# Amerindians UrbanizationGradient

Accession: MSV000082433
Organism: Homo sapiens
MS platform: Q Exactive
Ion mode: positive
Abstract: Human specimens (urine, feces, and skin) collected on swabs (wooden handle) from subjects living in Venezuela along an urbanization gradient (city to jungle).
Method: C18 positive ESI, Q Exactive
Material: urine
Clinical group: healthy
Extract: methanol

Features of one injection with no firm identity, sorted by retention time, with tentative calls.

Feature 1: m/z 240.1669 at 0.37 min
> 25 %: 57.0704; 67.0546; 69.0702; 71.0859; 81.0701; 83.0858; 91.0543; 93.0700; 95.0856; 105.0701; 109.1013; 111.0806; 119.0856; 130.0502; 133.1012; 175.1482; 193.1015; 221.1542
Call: Best ion formula, uncertain: C14H23O3+. The selected precursor is its M+1 isotope peak. (p = 0.69)

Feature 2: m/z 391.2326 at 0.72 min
> 25 %: 149.0235 [C8H5O3+]; 207.1107 [C9H16N2NaO2+]
5–25 %: 121.0285 [C7H5O2+]
≤ 5 %: 57.0705; 71.0859; 86.0967; 120.0446; 123.0443; 137.0600; 151.0753; 167.0336; 179.0706; 180.0878; 196.0605; 208.1139; 215.0741; 215.0906; 216.1022
Call: Best ion formula, uncertain: C18H32N4NaO4+. (p = 0.82)

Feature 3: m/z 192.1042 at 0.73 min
> 25 %: 128.1071 [C7H14NO+ (CH4OS lost)]
5–25 %: 58.0657 [C3H8N+]; 75.0266 [C3H7S+]; 104.0530 [C4H10NS+ (C4H8O2 lost)]; 122.0635 [C4H12NOS+ (C4H6O lost)]; 137.0599; 146.0602; 146.0962; 192.1017
≤ 5 %: 81.0701; 109.0649 [C7H9O+ (CH9NOS lost)]; 129.0547; 131.0857; 133.1012; 137.0292; 145.1013; 173.0808; 174.0553
Call: Best ion formula, uncertain: C8H18NO2S+. (p = 0.71)

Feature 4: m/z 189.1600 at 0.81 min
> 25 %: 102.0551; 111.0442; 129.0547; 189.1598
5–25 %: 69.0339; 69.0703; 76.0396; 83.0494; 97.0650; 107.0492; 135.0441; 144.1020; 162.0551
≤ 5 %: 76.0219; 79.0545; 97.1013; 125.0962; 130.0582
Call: Best ion formula, uncertain: C9H21N2O2+. Much of the strong signal is not assigned to this ion.

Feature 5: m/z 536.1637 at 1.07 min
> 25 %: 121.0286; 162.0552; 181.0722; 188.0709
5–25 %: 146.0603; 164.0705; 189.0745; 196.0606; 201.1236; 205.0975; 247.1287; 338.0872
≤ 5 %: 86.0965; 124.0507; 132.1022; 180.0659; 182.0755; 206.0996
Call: Likely siloxane background ion. This scan alone may not settle the call. (p = 0.83)

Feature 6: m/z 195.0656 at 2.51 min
> 25 %: 93.0700 [C7H9+]; 107.0493 [C7H7O+ (C3H4O3 lost)]; 121.0649 [C8H9O+ (C2H2O3 lost)]; 135.1169; 138.0663; 149.0600 [C9H9O2+ (CH2O2 lost)]; 167.0705 [C9H11O3+ (CO lost)]; 177.0549 [C10H9O3+ (H2O lost)]; 195.0655 [C10H11O4+ (precursor)]
5–25 %: 79.0545 [C6H7+]; 81.0701 [C6H9+]; 95.0856 [C7H11+ (C3O4 lost)]; 107.0857 [C8H11+ (C2O4 lost)]; 121.0285 [C7H5O2+ (C3H6O2 lost)]; 135.0442 [C8H7O2+ (C2H4O2 lost)]; 135.0807; 153.0548 [C8H9O3+ (C2H2O lost)]; 177.1275
Call: The ion is C10H11O4+. (p = 1.00)

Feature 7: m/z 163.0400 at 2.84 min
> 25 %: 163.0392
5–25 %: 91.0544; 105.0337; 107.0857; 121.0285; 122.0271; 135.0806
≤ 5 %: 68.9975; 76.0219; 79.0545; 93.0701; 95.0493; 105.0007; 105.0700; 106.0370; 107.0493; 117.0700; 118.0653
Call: C9H7O3+; most likely C9H6O3 as [M+H]+. No structure assigned.

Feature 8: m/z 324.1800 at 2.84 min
> 25 %: 85.0286 [C4H5O2+]; 95.0493 [C6H7O+]; 148.0759 [C9H10NO+]; 163.0756 [C10H11O2+]; 324.1808 [C17H26NO5+ (precursor)]
5–25 %: 59.0497 [C3H7O+]; 60.0813 [C3H10N+]; 108.0809 [C7H10N+]; 120.0809 [C8H10N+]; 135.0805 [C9H11O+]; 157.0499 [C7H9O4+]; 166.0863 [C9H12NO2+]; 168.1022 [C9H14NO2+]; 180.1021 [C10H14NO2+]; 181.0860 [C10H13O3+]; 265.1070 [C14H17O5+ (C3H9N lost)]
≤ 5 %: 105.0337; 144.1021 [C7H14NO2+]
Call: C17H26NO5+; most likely C17H25NO5 as [M+H]+. No structure assigned. Likely class: Fatty Acyls. (p = 0.82)

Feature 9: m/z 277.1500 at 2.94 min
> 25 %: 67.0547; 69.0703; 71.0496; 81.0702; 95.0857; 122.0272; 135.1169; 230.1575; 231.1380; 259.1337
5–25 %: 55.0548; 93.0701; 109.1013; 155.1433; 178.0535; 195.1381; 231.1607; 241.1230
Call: Small ions: 71.0496 C4H7O+, 69.0703 C5H9+, 67.0547 C5H7+, 55.0548 C4H7+.

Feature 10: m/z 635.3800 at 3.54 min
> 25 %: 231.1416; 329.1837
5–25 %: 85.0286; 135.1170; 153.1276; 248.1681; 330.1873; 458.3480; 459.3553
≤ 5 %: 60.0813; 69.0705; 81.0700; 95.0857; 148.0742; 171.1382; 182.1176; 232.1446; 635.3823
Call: Small ions: 153.1276 C10H17O+, 135.1170 C10H15+, 85.0286 C4H5O2+.

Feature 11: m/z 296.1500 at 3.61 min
> 25 %: 55.0548 [C4H7+]; 79.0545 [C6H7+]; 93.0700 [C7H9+]; 121.1013 [C9H13+]; 130.0500 [C5H8NO3+]; 131.0857 [C10H11+]; 149.0963 [C10H13O+]
5–25 %: 67.0547 [C5H7+]; 81.0701 [C6H9+]; 84.0446 [C4H6NO+]; 91.0543 [C7H7+]; 95.0857 [C7H11+]; 102.0551 [C4H8NO2+]; 105.0700 [C8H9+]; 107.0857 [C8H11+]; 148.0606 [C5H10NO4+]; 259.1692; 296.1543
Call: C15H22NO5+; most likely C15H21NO5 as [M+H]+. No structure assigned. (p = 0.83)

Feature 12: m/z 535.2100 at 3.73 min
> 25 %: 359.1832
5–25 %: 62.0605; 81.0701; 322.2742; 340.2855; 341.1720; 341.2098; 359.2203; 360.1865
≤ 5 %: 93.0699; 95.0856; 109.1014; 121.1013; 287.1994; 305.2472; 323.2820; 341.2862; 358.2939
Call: Small ions: 81.0701 C6H9+, 62.0605 C2H8NO+.

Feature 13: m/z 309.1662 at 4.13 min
> 25 %: 81.0701 [C6H9+]; 85.0286 [C4H5O2+]; 95.0857 [C7H11+]; 98.9755; 121.1013 [C9H13+]; 145.1014 [C11H13+]; 190.9863; 273.1847; 291.1956; 309.1672 [C15H26NaO5+ (precursor)]
5–25 %: 93.0700 [C7H9+]; 107.0855 [C8H11+]; 109.1013 [C8H13+]; 116.9859; 133.1013 [C10H13+]; 135.1170 [C10H15+]; 149.1329 [C11H17+]; 232.9971
Call: Best ion formula, uncertain: C15H26NaO5+. (p = 0.56)

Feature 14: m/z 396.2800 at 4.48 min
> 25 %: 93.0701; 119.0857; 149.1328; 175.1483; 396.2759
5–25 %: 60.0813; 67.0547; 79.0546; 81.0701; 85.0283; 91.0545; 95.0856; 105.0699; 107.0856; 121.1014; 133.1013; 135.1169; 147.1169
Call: Small ions: 149.1328 C11H17+, 147.1169 C11H15+, 135.1169 C10H15+, 133.1013 C10H13+, 121.1014 C9H13+, 119.0857 C9H11+, 107.0856 C8H11+, 105.0699 C8H9+, 95.0856 C7H11+, 93.0701 C7H9+, 91.0545 C7H7+, 85.0283 C4H5O2+, 81.0701 C6H9+, 79.0546 C6H7+, 67.0547 C5H7+, 60.0813 C3H10N+. Possible markers: 91.0545 (benzyl or tropylium), 85.0283 (the acylcarnitine marker).

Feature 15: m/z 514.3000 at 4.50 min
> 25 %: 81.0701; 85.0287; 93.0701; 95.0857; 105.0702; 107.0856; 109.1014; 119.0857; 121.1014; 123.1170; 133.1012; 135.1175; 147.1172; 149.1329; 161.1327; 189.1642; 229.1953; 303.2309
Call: Tentative formulas, best first: C26H44NO9+ 0.42. Small ions: 161.1327 C12H17+, 149.1329 C11H17+, 147.1172 C11H15+, 135.1175 C10H15+, 133.1012 C10H13+, 123.1170 C9H15+, 121.1014 C9H13+, 119.0857 C9H11+, 109.1014 C8H13+, 107.0856 C8H11+, 105.0702 C8H9+, 95.0857 C7H11+, 93.0701 C7H9+, 85.0287 C4H5O2+, 81.0701 C6H9+.

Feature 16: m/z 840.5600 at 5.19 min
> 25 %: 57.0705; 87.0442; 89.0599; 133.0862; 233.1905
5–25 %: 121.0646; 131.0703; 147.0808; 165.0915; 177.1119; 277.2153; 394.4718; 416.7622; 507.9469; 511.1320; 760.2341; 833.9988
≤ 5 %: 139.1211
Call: Small ions: 133.0862 C6H13O3+, 89.0599 C4H9O2+, 87.0442 C4H7O2+, 57.0705 C4H9+. Possible markers: 133.0862 (polyethylene glycol unit), 89.0599 (polyethylene glycol unit).

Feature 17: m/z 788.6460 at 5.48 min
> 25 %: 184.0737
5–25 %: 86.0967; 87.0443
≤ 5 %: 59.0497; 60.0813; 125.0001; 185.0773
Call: Small ions: 87.0443 C4H7O2+, 86.0967 C5H12N+.

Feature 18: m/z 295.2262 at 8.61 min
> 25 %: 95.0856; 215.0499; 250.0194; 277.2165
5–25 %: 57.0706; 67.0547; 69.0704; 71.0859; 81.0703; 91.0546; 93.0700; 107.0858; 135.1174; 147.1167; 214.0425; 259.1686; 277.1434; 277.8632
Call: Best ion formula, uncertain: C18H31O3+. Much of the strong signal is not assigned to this ion.
